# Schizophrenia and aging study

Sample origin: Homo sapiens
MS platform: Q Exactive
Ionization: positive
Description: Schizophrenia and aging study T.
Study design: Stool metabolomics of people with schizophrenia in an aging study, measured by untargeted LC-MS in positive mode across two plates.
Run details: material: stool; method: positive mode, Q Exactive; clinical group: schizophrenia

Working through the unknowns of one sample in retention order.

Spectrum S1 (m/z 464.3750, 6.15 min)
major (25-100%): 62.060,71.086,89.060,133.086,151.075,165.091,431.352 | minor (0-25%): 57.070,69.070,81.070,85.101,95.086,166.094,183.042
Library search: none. No confident formula. Low-mass fragments fit 165.091 C10H13O2+, 151.075 C9H11O2+, 133.086 C6H13O3+, 95.086 C7H11+, 89.060 C4H9O2+, 85.101 C6H13+, 81.070 C6H9+, 71.086 C5H11+, 69.070 C5H9+, 62.060 C2H8NO+, 57.070 C4H9+. Commonly read as 133.086 (polyethylene glycol unit), 89.060 (polyethylene glycol unit), though other structures fit.

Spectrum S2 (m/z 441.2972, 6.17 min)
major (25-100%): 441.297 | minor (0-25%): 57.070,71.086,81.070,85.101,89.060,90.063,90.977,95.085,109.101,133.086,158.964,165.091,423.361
Ion C26H42NaO4+, likely [M+Na]+ of C26H42O4; structure open. (p = 0.75).
Possible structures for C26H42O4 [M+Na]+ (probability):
  11'-Carboxy-alpha-chromanol, Cc1c(C)c2c(c(C)c1O)CCC(C)(CCCC(C)CCCC(C)CCC(=O)O)O2, p=38%
  CCCCCCCCCCCCOC(=O)C1(C)CCc2c(C)c(O)c(C)c(C)c2O1, p=5%
  something else, p=57%
Fragment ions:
  57.070: C4H9+
  71.086: C5H11+
  81.070: C6H9+
  85.101: C6H13+
  95.085: C7H11+
  109.101: C8H13+
  165.091: C10H13O2+
  441.297: precursor

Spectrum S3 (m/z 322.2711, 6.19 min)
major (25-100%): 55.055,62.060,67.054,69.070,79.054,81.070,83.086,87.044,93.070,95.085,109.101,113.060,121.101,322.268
[M+Na]+ of C18H37NO2; probably Palmitoylethanolamide, CCCCCCCCCCCCCCCC(=O)NCCO or a near isomer. Likely class: Organonitrogen compounds. This ion alone may not settle the call. (p = 0.71).
Fragment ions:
  55.055: C4H7+
  62.060: C2H8NO+
  67.054: C5H7+
  69.070: C5H9+
  79.054: C6H7+
  81.070: C6H9+
  83.086: C6H11+
  87.044: C4H7O2+
  93.070: C7H9+
  95.085: C7H11+
  109.101: C8H13+
  113.060: C6H9O2+
  121.101: C9H13+
  322.268: precursor

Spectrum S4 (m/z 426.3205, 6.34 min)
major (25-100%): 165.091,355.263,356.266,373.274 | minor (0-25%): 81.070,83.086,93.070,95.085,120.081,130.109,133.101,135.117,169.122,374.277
Tentative composition C24H44NO5+. Likely class: Steroids and steroid derivatives. (p = 0.66).
Possible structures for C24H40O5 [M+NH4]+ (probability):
  cholic acid, CC(CCC(=O)O)C1CCC2C3C(O)CC4CC(O)CCC4(C)C3CC(O)C12C, p=10%
  3a,7a,14a-(OH)3-5b-cholanic acid, CC(CCC(=O)O)C1CCC2(O)C3C(O)CC4CC(O)CCC4(C)C3CCC12C, p=4%
  avicholic acid, CC(CCC(=O)O)C1C(O)CC2C3C(O)CC4CC(O)CCC4(C)C3CCC21C, p=4%
  something else, p=82%
Fragment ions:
  81.070: C6H9+
  83.086: C6H11+
  93.070: C7H9+
  95.085: C7H11+
  133.101: C10H13+
  135.117: C10H15+
  165.091: C10H13O2+
  169.122: C10H17O2+
  355.263: C24H35O2+ loss of H9NO3
  373.274: C24H37O3+ loss of 2 H2O + NH3

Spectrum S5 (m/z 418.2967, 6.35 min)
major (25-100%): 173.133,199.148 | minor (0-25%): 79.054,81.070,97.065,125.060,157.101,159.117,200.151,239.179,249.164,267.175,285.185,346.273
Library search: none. No confident formula. Low-mass fragments fit 173.133 C13H17+, 159.117 C12H15+, 157.101 C12H13+, 125.060 C7H9O2+, 97.065 C6H9O+, 81.070 C6H9+, 79.054 C6H7+.

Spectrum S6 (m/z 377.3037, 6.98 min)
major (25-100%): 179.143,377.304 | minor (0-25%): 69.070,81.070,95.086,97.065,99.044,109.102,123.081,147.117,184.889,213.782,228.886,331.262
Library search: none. No confident formula. Precursor loses C2H6O to 331.262. Low-mass fragments fit 147.117 C11H15+, 123.081 C8H11O+, 109.102 C8H13+, 99.044 C5H7O2+, 97.065 C6H9O+, 95.086 C7H11+, 81.070 C6H9+, 69.070 C5H9+.

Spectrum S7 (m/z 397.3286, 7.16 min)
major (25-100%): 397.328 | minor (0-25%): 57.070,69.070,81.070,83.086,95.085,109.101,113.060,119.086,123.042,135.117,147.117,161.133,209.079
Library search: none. Tentative formulas, best first: C22H46NaO4+ (score 0.10, explains 92%). Low-mass fragments fit 161.133 C12H17+, 147.117 C11H15+, 135.117 C10H15+, 119.086 C9H11+, 113.060 C6H9O2+, 109.101 C8H13+, 95.085 C7H11+, 83.086 C6H11+, 81.070 C6H9+, 69.070 C5H9+, 57.070 C4H9+.

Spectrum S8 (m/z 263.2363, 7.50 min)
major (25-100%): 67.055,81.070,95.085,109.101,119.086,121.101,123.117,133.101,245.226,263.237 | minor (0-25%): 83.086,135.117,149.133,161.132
Ion formula C18H31O+; adduct and structure open. Likely class: Fatty Acyls. (p = 1.00).
Fragment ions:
  67.055: C5H7+ loss of C13H24O
  81.070: C6H9+ loss of C12H22O
  83.086: C6H11+ loss of C12H20O
  95.085: C7H11+ loss of C11H20O
  109.101: C8H13+ loss of C10H18O
  119.086: C9H11+ loss of C9H20O
  121.101: C9H13+ loss of C9H18O
  123.117: C9H15+ loss of C9H16O
  133.101: C10H13+ loss of C8H18O
  135.117: C10H15+ loss of C8H16O
  149.133: C11H17+ loss of C7H14O
  161.132: C12H17+ loss of C6H14O
  245.226: C18H29+ loss of H2O
  263.237: precursor

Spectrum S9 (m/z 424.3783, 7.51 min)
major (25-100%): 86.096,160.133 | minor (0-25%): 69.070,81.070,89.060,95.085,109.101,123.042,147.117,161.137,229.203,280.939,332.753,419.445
Probably FA 20:1 amide of leucine, C26H49NO3, as [M+H]+. (p = 0.79).
Fragment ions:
  81.070: C6H9+
  86.096: C5H12N+
  95.085: C7H11+
  109.101: C8H13+
  147.117: C11H15+
  160.133: C8H18NO2+

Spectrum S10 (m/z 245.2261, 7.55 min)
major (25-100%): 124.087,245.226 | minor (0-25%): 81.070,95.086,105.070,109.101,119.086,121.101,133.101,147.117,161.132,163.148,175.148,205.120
Ion formula C18H29+; adduct and structure open. Some main peaks are unassigned, so the spectrum may be mixed.

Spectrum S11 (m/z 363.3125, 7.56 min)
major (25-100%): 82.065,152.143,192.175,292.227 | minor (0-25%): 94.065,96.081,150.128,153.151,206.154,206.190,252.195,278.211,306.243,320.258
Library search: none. No confident formula. Low-mass fragments fit 152.143 C10H18N+, 150.128 C10H16N+, 96.081 C6H10N+, 94.065 C6H8N+, 82.065 C5H8N+.

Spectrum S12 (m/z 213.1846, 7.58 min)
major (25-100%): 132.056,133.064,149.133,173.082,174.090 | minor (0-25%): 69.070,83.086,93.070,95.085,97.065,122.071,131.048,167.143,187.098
Tentative composition C13H25O2+. Some main peaks are unassigned, so the spectrum may be mixed.

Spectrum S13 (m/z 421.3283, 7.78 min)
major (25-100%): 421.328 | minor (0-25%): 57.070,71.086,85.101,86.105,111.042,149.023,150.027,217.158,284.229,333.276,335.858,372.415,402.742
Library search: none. No confident formula. Low-mass fragments fit 85.101 C6H13+, 71.086 C5H11+, 57.070 C4H9+.

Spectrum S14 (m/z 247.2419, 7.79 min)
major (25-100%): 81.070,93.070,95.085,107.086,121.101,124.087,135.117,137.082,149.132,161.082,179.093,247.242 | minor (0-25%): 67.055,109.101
Ion formula C18H31+; adduct and structure open. (p = 0.93).
Fragment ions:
  67.055: C5H7+ loss of C13H24
  81.070: C6H9+ loss of C12H22
  93.070: C7H9+ loss of C11H22
  95.085: C7H11+ loss of C11H20
  107.086: C8H11+ loss of C10H20
  109.101: C8H13+ loss of C10H18
  121.101: C9H13+ loss of C9H18
  135.117: C10H15+ loss of C8H16
  149.132: C11H17+ loss of C7H14
  247.242: precursor

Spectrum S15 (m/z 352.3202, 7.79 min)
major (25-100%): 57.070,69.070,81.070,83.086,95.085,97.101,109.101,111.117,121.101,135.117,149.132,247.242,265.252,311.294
Tentative composition C22H42NO2+. (p = 0.79).
Fragment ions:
  57.070: C4H9+
  69.070: C5H9+
  81.070: C6H9+
  83.086: C6H11+
  95.085: C7H11+
  97.101: C7H13+
  109.101: C8H13+
  111.117: C8H15+
  121.101: C9H13+
  135.117: C10H15+
  149.132: C11H17+
  247.242: C18H31+ loss of C4H11NO2
  265.252: C18H33O+ loss of C4H9NO
  311.294: C20H39O2+ loss of C2H3N

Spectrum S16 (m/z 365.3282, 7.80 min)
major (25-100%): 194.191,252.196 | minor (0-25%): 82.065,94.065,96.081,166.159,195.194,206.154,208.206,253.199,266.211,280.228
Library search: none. No confident formula. Low-mass fragments fit 96.081 C6H10N+, 94.065 C6H8N+, 82.065 C5H8N+.

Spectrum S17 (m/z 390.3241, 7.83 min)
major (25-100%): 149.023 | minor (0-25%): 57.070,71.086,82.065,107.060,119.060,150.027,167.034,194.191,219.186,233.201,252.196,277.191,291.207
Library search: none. No confident formula. Low-mass fragments fit 119.060 C7H7N2+, 107.060 C6H7N2+, 82.065 C5H8N+, 71.086 C5H11+, 57.070 C4H9+.

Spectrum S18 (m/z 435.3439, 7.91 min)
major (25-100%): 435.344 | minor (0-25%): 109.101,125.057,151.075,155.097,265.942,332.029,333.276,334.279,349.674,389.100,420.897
Ion C25H48NaO4+, likely [M+Na]+ of C25H48O4; structure open. Likely class: Fatty Acyls. This ion alone may not settle the call. (p = 0.88).
Fragment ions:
  109.101: C8H13+
  125.057: C5H10NaO2+
  151.075: C9H11O2+
  333.276: C20H38NaO2+ loss of C5H10O2
  435.344: precursor

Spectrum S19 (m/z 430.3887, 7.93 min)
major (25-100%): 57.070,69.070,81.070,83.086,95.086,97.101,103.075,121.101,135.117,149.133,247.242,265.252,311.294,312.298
Tentative composition C25H52NO4+. This ion alone may not settle the call. (p = 0.87).
Fragment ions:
  57.070: C4H9+
  69.070: C5H9+
  81.070: C6H9+
  83.086: C6H11+
  95.086: C7H11+
  97.101: C7H13+
  103.075: C5H11O2+
  121.101: C9H13+
  135.117: C10H15+
  149.133: C11H17+
  311.294: C20H39O2+ loss of C5H13NO2

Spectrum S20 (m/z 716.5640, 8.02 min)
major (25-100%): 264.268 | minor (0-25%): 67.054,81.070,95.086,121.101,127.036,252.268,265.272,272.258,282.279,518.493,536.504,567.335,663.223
Probably HexCer 34:1;O3, C40H77NO9, as [M+H]+. (p = 0.70).
Fragment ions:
  67.054: C5H7+
  81.070: C6H9+
  95.086: C7H11+
  121.101: C9H13+
  252.268: C17H34N+
  264.268: C18H34N+
  272.258: C16H34NO2+
  282.279: C18H36NO+
  518.493: C34H64NO2+ loss of C6H14O7
  536.504: C34H66NO3+ loss of C6H12O6

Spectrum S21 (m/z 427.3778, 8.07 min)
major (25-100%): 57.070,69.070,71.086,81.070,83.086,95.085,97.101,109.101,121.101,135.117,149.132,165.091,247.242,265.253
Tentative composition C26H51O4+. The call may need more than this one scan. (p = 0.66).
Possible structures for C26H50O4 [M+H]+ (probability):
  bis (2ethylhexyl) sebacate, CCCCC(CC)COC(=O)CCCCCCCCC(=O)OCC(CC)CCCC, p=7%
  Dioctyl sebacate, CCCCCCCCOC(=O)CCCCCCCCC(=O)OCCCCCCCC, p=5%
  something else, p=88%
Fragment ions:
  57.070: C4H9+
  69.070: C5H9+
  71.086: C5H11+
  81.070: C6H9+
  83.086: C6H11+
  95.085: C7H11+
  97.101: C7H13+
  109.101: C8H13+
  121.101: C9H13+
  135.117: C10H15+
  149.132: C11H17+
  165.091: C10H13O2+
  265.253: C18H33O+ loss of C8H18O3

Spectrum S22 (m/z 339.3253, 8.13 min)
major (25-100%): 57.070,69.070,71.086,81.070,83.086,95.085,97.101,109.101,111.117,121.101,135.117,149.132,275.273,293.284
[M+H-H2O]+ of C22H44O3; a weak lead is 8-hydroxydocosanoic acid, CCCCCCCCCCCCCCC(O)CCCCCCC(=O)O or something close to it. Likely class: Fatty Acyls. (p = 0.51).
Fragment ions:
  57.070: C4H9+
  69.070: C5H9+
  71.086: C5H11+
  81.070: C6H9+
  83.086: C6H11+
  95.085: C7H11+
  97.101: C7H13+
  109.101: C8H13+
  111.117: C8H15+
  121.101: C9H13+
  135.117: C10H15+
  149.132: C11H17+ loss of C11H26O2
  275.273: C20H35+ loss of C2H8O2
  293.284: C20H37O+ loss of C2H6O

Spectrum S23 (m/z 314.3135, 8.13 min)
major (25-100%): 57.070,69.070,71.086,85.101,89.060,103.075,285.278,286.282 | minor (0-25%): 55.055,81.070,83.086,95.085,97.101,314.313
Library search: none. No confident formula. Precursor loses C2H4 to 286.282. Low-mass fragments fit 103.075 C5H11O2+, 97.101 C7H13+, 95.085 C7H11+, 89.060 C4H9O2+, 85.101 C6H13+, 83.086 C6H11+, 81.070 C6H9+, 71.086 C5H11+, 69.070 C5H9+, 57.070 C4H9+, 55.055 C4H7+. Commonly read as 89.060 (polyethylene glycol unit), though other structures fit.

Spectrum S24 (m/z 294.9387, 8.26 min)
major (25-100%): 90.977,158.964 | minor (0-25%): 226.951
Reads as inorganic or metal-containing ion. (p = 0.80)
